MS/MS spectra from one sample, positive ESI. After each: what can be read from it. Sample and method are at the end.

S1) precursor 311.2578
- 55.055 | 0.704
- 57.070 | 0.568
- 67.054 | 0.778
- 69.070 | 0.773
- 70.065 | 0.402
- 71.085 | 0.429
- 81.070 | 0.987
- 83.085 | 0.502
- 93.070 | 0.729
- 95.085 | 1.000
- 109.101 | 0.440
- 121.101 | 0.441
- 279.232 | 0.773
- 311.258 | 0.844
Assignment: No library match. No confident formula. Losses from the precursor: CH4O to 279.232. By mass alone: 121.101 C9H13+, 109.101 C8H13+, 95.085 C7H11+, 93.070 C7H9+, 83.085 C6H11+, 81.070 C6H9+, 71.085 C5H11+, 70.065 C4H8N+, 69.070 C5H9+, 67.054 C5H7+, 57.070 C4H9+, 55.055 C4H7+. Possible markers: 70.065 (proline immonium). Retention 0.6 min.

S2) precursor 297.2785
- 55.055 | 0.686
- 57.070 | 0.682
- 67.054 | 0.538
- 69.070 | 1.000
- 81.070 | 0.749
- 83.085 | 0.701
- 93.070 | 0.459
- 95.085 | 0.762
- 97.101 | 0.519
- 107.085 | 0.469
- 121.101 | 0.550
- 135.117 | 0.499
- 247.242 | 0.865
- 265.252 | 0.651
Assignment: A weak lead: FA 18:1 methyl ester, C19H36O2, [M+H]+. Estimated probability 0.65. Retention 0.6 min.
Assigned peaks: 55.055: C4H7+; 57.070: C4H9+; 67.054: C5H7+; 69.070: C5H9+; 81.070: C6H9+; 83.085: C6H11+; 93.070: C7H9+; 95.085: C7H11+; 97.101: C7H13+; 107.085: C8H11+ (C11H26O2 lost); 121.101: C9H13+ (C10H24O2 lost); 135.117: C10H15+ (C9H22O2 lost); 247.242: C18H31+ (CH6O2 lost); 265.252: C18H33O+ (CH4O lost)

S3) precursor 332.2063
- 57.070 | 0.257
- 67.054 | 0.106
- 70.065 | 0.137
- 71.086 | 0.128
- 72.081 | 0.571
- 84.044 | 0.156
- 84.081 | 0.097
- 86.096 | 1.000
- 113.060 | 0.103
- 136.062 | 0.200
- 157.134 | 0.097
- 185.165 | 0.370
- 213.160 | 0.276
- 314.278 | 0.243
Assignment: Tentative composition C16H30NO6+. A better scan would help confirm this. Estimated probability 0.69. Retention 0.6 min.
Assigned peaks: 57.070: C4H9+; 67.054: C5H7+; 70.065: C4H8N+; 71.086: C5H11+; 72.081: C4H10N+; 84.044: C4H6NO+; 84.081: C5H10N+; 86.096: C5H12N+; 113.060: C6H9O2+

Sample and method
Organism: Mus musculus
Instrument: Q Exactive
Preparation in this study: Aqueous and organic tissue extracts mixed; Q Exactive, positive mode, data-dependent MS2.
Sample metadata: method: Q Exactive, positive mode, ddMS2; extract: aqueous and organic extracts mixed; material: oesophagus tissue
Title: Mice GIMap Oesophagus Positive
